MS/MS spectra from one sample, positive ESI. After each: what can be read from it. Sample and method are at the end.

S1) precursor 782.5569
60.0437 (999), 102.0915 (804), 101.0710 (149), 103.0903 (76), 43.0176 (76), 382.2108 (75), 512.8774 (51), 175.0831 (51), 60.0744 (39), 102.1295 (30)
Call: By mass alone: 101.0710 C4H9N2O+, 60.0437 C2H6NO+, 43.0176 C2H3O+. Observed at 7.0 min.

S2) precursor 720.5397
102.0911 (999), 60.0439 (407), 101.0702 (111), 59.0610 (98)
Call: By mass alone: 101.0702 C4H9N2O+, 60.0439 C2H6NO+, 59.0610 C2H7N2+. Observed at 6.9 min.

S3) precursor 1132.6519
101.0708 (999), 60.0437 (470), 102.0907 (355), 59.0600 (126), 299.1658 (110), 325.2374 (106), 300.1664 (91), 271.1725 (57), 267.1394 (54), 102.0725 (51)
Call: By mass alone: 101.0708 C4H9N2O+, 60.0437 C2H6NO+, 59.0600 C2H7N2+. Observed at 6.8 min.

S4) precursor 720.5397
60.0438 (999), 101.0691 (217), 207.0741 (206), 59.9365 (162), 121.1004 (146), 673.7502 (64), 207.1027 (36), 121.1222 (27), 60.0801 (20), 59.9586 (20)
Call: By mass alone: 121.1004 C9H13+, 60.0438 C2H6NO+. Observed at 6.9 min.

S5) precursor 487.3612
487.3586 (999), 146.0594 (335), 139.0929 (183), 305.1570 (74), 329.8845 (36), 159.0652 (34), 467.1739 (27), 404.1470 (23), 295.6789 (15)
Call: Best ion formula, uncertain: C25H52NaO7+. A better scan would help confirm this. Observed at 6.6 min.

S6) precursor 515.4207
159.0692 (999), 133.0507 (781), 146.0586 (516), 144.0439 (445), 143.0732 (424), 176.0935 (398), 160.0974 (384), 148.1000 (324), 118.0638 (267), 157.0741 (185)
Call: The ion is C32H55N2O3+. A better scan would help confirm this. Confidence 0.90. Observed at 7.0 min.
Peak assignments: 118.0638 C8H8N+; 133.0507 C8H7NO+•; 143.0732 C10H9N+•; 144.0439 C9H6NO+; 146.0586 C9H8NO+; 148.1000 C9H12N2+•; 160.0974 C7H14NO3+; 176.0935 C10H12N2O+•
Possible structures for C32H54N2O3 [M+H]+ (probability): 17% 22-hydroxy-N-[2-(5-hydroxy-1H-indol-3-yl)ethyl]docosanamide, O=C(CCCCCCCCCCCCCCCCCCCCCO)NCCc1c[nH]c2ccc(O)cc12; 5% [2-(5-hydroxy-1H-indol-3-yl)ethylamino] docosanoate, CCCCCCCCCCCCCCCCCCCCCC(=O)ONCCc1c[nH]c2ccc(O)cc12; 78% something else

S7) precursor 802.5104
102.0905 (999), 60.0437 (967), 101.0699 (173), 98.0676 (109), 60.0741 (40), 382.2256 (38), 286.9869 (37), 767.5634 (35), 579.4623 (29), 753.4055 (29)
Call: By mass alone: 101.0699 C4H9N2O+, 60.0437 C2H6NO+. Observed at 6.4 min.

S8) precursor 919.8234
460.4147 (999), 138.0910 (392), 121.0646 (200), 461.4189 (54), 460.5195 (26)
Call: Best ion formula, uncertain: C60H107N2O4+. Confidence 0.87. Observed at 6.7 min.
Peak assignments: 121.0646 C8H9O+; 138.0910 C8H12NO+; 460.4147 C30H54NO2+

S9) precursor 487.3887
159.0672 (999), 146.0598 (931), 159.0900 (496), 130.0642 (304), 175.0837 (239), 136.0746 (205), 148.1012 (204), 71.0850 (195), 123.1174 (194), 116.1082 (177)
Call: Best ion formula, uncertain: C30H51N2O3+. A better scan would help confirm this. Confidence 0.79. Observed at 6.5 min.
Peak assignments: 71.0850 C5H11+; 123.1174 C9H15+; 130.0642 C9H8N+; 136.0746 C8H10NO+; 146.0598 C9H8NO+; 159.0672 C10H9NO+•; 159.0900 C10H11N2+

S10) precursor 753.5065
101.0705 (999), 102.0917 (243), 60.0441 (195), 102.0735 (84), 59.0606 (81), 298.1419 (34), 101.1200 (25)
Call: By mass alone: 102.0917 C5H12NO+, 101.0705 C4H9N2O+, 60.0441 C2H6NO+, 59.0606 C2H7N2+. Observed at 6.7 min.

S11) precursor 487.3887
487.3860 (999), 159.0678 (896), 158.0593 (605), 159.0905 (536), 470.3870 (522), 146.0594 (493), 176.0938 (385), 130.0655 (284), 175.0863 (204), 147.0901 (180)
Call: C30H51N2O3+; most likely C30H50N2O3 as [M+H]+. No structure assigned. Confidence 0.74. Observed at 6.5 min.
Peak assignments: 130.0655 C9H8N+; 146.0594 C9H8NO+; 147.0901 C9H11N2+; 158.0593 C10H8NO+; 159.0678 C10H9NO+•; 159.0905 C10H11N2+; 175.0863 C10H11N2O+; 176.0938 C10H12N2O+•; 470.3870 C30H50N2O2+•; 487.3860 C30H51N2O3+ (precursor)

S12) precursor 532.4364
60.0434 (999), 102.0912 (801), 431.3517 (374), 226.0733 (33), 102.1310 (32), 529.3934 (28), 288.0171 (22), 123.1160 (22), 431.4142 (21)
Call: Candidate ion formulas, none certain: C33H58NO4+ (score 0.77, explains 81%). Under C33H58NO4+: assigned ions: 431.3517 C28H47O3+, 102.0912 C5H12NO+, 60.0434 C2H6NO+. Observed at 7.0 min.

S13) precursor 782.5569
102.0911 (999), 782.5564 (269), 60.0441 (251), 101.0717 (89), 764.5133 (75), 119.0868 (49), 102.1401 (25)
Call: By mass alone: 101.0717 C4H9N2O+, 60.0441 C2H6NO+. Observed at 7.0 min.

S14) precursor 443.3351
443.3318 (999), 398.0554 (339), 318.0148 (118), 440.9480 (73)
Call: Best ion formula, uncertain: C23H48NaO6+. A better scan would help confirm this. Observed at 6.6 min.

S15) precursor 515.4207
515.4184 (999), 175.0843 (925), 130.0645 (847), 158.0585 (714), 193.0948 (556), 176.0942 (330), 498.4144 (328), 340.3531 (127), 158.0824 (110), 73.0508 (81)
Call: Best ion formula, uncertain: C32H55N2O3+. Confidence 0.55. Observed at 7.0 min.
Peak assignments: 130.0645 C9H8N+; 158.0585 C10H8NO+; 158.0824 C10H10N2+•; 176.0942 C10H12N2O+•; 498.4144 C32H54N2O2+•; 515.4184 C32H55N2O3+ (precursor)

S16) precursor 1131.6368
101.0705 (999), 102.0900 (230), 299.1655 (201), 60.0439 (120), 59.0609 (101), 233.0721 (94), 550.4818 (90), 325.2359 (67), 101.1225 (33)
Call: By mass alone: 101.0705 C4H9N2O+, 60.0439 C2H6NO+, 59.0609 C2H7N2+. Observed at 6.8 min.

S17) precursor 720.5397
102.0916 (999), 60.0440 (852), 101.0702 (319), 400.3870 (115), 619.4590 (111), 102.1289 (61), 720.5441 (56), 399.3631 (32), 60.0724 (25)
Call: By mass alone: 102.0916 C5H12NO+, 101.0702 C4H9N2O+, 60.0440 C2H6NO+. Observed at 6.9 min.

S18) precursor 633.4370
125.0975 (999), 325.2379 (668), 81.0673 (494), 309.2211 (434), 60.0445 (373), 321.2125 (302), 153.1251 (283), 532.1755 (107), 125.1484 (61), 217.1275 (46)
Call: Best ion formula, uncertain: C35H62NaO8+. This ion alone may not settle the call. Confidence 0.61. Observed at 6.6 min.
Peak assignments: 153.1251 C8H18NaO+; 309.2211 C22H29O+; 325.2379 C19H33O4+

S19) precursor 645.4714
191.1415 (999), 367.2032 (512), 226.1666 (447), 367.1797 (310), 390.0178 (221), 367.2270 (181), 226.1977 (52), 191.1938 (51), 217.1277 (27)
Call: Best ion formula, uncertain: C37H66NaO7+. A better scan would help confirm this. Some main peaks are unassigned, so the spectrum may be mixed. Observed at 6.6 min.

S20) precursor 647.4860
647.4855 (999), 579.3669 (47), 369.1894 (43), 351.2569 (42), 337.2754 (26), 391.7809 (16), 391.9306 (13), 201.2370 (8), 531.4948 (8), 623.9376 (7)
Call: Best ion formula, uncertain: C37H68NaO7+. A better scan would help confirm this. Observed at 6.6 min.

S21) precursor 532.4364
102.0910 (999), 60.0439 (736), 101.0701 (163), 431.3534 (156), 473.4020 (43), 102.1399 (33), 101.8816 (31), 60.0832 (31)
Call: By mass alone: 101.0701 C4H9N2O+, 60.0439 C2H6NO+. Observed at 7.0 min.

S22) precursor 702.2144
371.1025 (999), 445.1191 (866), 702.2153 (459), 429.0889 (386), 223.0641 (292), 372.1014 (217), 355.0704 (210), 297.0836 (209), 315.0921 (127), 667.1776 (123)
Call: Likely siloxane background ion. A better scan would help confirm this. Confidence 0.93. Observed at 6.5 min.

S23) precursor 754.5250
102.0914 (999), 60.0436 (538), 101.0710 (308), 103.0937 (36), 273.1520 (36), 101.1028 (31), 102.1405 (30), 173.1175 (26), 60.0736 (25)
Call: By mass alone: 101.0710 C4H9N2O+, 60.0436 C2H6NO+. Observed at 6.7 min.

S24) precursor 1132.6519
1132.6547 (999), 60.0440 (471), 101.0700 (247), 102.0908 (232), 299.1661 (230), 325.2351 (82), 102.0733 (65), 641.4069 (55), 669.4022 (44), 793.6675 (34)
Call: By mass alone: 101.0700 C4H9N2O+, 60.0440 C2H6NO+. Observed at 6.8 min.

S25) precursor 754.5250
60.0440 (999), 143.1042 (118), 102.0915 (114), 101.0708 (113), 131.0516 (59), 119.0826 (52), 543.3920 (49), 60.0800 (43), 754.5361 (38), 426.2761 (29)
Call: By mass alone: 102.0915 C5H12NO+, 101.0708 C4H9N2O+, 60.0440 C2H6NO+. Observed at 6.6 min.

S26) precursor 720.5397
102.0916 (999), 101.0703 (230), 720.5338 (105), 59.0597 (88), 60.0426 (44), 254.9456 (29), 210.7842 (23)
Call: By mass alone: 102.0916 C5H12NO+, 101.0703 C4H9N2O+, 59.0597 C2H7N2+. Observed at 6.9 min.

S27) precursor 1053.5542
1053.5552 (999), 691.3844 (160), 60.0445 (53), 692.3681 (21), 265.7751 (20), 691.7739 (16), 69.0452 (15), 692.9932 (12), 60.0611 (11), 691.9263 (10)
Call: By mass alone: 69.0452 C3H5N2+, 60.0445 C2H6NO+. Observed at 6.7 min.

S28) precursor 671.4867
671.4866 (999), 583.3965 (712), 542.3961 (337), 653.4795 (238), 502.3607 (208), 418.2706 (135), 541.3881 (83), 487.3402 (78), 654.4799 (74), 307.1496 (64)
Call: Best ion formula, uncertain: C39H68NaO7+. Confidence 0.58. Observed at 6.6 min.
Peak assignments: 307.1496 C15H24NaO5+; 541.3881 C32H54NaO5+; 542.3961 C32H55NaO5+•; 583.3965 C34H56NaO6+ loss of C5H12O; 671.4866 C39H68NaO7+ (precursor)

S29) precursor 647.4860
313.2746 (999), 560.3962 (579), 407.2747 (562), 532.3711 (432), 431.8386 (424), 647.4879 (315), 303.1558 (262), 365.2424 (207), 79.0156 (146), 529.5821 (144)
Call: Best ion formula, uncertain: C37H68NaO7+. This ion alone may not settle the call. Confidence 0.73. Observed at 6.9 min.
Peak assignments: 79.0156 C3H4NaO+; 303.1558 C16H24NaO4+; 313.2746 C19H37O3+; 407.2747 C22H40NaO5+; 532.3711 C30H53NaO6+•; 647.4879 C37H68NaO7+ (precursor)

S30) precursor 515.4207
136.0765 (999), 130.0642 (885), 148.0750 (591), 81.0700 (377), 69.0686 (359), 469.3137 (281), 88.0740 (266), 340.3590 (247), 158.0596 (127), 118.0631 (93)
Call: C32H55N2O3+; most likely C32H54N2O3 as [M+H]+. No structure assigned. Confidence 0.92. Observed at 6.8 min.
Peak assignments: 69.0686 C5H9+; 81.0700 C6H9+; 130.0642 C9H8N+; 148.0750 C9H10NO+; 158.0596 C10H8NO+

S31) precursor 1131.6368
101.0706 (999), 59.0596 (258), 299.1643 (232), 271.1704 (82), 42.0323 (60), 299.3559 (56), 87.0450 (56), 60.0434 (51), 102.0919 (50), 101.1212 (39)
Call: By mass alone: 101.0706 C4H9N2O+, 87.0450 C4H7O2+, 60.0434 C2H6NO+, 59.0596 C2H7N2+. Observed at 6.8 min.

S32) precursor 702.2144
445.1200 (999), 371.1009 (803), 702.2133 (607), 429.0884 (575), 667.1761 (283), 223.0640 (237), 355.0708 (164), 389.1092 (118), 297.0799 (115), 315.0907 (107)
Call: Likely siloxane background ion. A better scan would help confirm this. Confidence 0.93. Observed at 6.5 min.

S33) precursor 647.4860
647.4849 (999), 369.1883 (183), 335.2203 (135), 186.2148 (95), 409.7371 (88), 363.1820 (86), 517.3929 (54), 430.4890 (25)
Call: Best ion formula, uncertain: C37H68NaO7+. A better scan would help confirm this. Observed at 6.6 min.

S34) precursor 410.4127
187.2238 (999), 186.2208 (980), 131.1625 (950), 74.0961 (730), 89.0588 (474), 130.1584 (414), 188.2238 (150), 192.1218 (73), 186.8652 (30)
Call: By mass alone: 130.1584 C8H20N+, 89.0588 C4H9O2+, 74.0961 C4H12N+. Observed at 6.8 min.

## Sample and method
Sample origin: Thapsia garganica
Preparation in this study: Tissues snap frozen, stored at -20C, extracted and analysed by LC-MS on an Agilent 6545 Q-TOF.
Data set: Thapsia Chemical Defense
Tags: Thapsia, Chemical defense, Thapsigargin, Nortrilobolide
